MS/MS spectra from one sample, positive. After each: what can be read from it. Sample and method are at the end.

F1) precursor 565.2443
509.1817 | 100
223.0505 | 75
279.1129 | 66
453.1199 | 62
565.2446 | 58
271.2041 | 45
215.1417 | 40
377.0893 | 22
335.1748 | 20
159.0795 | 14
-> Tentative composition C29H43O7P2+. Retention time: 1824 s.
Peak formulas, by exact mass: 565.2446 = C29H43O7P2+ (precursor) | 509.1817 = C25H35O7P2+ | 453.1199 = C21H27O7P2+ | 377.0893 = C15H23O7P2+ | 335.1748 = C19H28O3P+ | 279.1129 = C15H20O3P+ | 271.2041 = C19H27O+ | 223.0505 = C11H12O3P+ | 215.1417 = C15H19O+ | 159.0795 = C11H11O+

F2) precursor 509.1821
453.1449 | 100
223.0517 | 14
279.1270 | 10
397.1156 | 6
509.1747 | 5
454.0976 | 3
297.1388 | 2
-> Candidate ion formulas, none certain: C26H29N4O5S+, score 0.10. Retention time: 1831 s.

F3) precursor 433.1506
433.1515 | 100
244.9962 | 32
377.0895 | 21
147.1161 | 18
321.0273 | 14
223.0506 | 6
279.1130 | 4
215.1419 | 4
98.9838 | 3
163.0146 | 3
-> Candidate ion formulas, none certain: C19H31O7P2+, score 0.24. Neutral losses: C4H8 to 377.0895. Fragments with one fitting formula: 147.1161 C11H15+. Retention time: 1842 s.

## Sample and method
Species: Mus musculus
Instrument: LTQ Orbitrap Velos
Method: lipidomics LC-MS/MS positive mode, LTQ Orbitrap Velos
Material: lung
Time: 7 days
Study: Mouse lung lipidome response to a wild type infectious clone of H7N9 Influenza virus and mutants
